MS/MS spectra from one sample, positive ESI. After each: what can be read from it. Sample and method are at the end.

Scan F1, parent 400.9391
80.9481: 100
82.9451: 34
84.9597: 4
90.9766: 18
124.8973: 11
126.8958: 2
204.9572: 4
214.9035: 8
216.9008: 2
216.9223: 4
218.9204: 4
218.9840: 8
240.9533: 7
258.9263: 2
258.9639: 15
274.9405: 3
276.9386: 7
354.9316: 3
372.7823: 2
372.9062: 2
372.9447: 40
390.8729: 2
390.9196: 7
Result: Reads as inorganic or metal-containing ion. It comes off at 36 s.

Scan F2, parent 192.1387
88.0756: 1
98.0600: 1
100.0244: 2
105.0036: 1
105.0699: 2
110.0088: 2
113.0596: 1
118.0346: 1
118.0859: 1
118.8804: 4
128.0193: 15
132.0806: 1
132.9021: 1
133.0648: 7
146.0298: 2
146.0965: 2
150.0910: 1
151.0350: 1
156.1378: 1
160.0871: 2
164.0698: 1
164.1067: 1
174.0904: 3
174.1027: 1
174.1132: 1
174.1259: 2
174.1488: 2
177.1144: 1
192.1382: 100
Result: Composition C12H18NO+; not identified further. It comes off at 40 s.

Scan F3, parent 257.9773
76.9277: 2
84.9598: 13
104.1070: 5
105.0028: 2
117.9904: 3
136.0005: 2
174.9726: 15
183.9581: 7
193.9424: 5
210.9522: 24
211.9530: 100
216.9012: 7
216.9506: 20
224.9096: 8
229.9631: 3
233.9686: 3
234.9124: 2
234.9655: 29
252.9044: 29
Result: Reads as inorganic or metal-containing ion. It comes off at 37 s.

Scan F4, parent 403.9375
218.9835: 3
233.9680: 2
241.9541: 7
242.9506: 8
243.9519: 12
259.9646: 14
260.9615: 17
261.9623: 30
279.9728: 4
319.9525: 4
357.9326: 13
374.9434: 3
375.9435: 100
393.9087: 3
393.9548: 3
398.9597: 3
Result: Reads as inorganic or metal-containing ion. It comes off at 34 s.

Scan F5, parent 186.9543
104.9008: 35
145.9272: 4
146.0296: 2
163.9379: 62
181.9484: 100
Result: Reads as inorganic or metal-containing ion. It comes off at 38 s.

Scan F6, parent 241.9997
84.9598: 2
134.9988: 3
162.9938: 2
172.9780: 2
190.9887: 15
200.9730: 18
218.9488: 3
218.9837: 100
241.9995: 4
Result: Reads as inorganic or metal-containing ion. It comes off at 35 s.

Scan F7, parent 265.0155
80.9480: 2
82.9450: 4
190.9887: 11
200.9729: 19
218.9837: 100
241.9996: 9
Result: Reads as metal adduct ion. It comes off at 36 s.

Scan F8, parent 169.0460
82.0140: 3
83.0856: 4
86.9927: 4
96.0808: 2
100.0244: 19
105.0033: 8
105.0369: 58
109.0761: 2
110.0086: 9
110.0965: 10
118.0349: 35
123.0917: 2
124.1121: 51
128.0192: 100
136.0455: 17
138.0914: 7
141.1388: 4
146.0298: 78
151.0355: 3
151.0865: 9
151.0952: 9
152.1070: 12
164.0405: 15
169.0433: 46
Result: Likely magnesium adduct ion: MgC5H9N2O3+. It comes off at 38 s.

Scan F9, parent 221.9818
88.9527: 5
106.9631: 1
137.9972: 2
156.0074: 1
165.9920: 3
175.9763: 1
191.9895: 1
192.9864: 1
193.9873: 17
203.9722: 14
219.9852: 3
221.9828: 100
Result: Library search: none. Formula: undetermined. Precursor loses H2O to 203.9722, CO to 193.9873. It comes off at 35 s.

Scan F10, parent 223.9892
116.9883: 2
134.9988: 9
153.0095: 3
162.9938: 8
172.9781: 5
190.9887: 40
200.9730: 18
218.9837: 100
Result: Reads as metal adduct ion. It comes off at 35 s.

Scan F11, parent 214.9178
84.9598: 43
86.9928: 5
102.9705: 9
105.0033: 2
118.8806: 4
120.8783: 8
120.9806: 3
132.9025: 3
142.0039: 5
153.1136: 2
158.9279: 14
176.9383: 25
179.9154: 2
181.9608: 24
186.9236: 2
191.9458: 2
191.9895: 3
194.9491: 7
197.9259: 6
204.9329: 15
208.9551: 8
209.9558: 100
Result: Reads as inorganic or metal-containing ion. It comes off at 37 s.

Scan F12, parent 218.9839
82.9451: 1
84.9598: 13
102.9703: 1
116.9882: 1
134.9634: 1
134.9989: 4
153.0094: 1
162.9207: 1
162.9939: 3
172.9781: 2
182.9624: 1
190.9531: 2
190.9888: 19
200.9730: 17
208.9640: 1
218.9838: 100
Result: Likely calcium adduct ion: CaC8H5NO4+. It comes off at 35 s.

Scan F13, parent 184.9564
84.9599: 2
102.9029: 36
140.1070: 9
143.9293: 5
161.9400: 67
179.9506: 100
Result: Reads as inorganic or metal-containing ion. It comes off at 39 s.

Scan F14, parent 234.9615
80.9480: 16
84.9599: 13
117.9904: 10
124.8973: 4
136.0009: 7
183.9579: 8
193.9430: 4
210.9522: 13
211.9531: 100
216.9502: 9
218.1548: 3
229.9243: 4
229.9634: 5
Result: Reads as inorganic or metal-containing ion. It comes off at 37 s.

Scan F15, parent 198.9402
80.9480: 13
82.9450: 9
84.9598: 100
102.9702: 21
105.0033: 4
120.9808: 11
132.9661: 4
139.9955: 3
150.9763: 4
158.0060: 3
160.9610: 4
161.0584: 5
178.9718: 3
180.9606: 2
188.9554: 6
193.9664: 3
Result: Reads as inorganic or metal-containing ion. It comes off at 36 s.

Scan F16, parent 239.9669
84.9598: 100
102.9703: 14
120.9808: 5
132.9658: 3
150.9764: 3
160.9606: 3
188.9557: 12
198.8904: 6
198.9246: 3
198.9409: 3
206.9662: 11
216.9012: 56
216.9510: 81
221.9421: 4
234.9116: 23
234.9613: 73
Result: Reads as inorganic or metal-containing ion. It comes off at 36 s.

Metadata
Source given for the study: environmental samples
Acquired on: Q Exactive
Study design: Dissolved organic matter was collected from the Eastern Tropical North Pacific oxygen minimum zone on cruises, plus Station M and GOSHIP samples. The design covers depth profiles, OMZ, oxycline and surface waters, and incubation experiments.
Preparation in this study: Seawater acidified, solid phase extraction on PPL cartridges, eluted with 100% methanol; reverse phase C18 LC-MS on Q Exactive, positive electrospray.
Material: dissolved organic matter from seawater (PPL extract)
Extract: solid phase extraction (PPL), methanol
Method: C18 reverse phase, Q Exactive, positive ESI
Data set: Lab ETNP 2017 and 2018
Tags: DOM, marine metabolomes
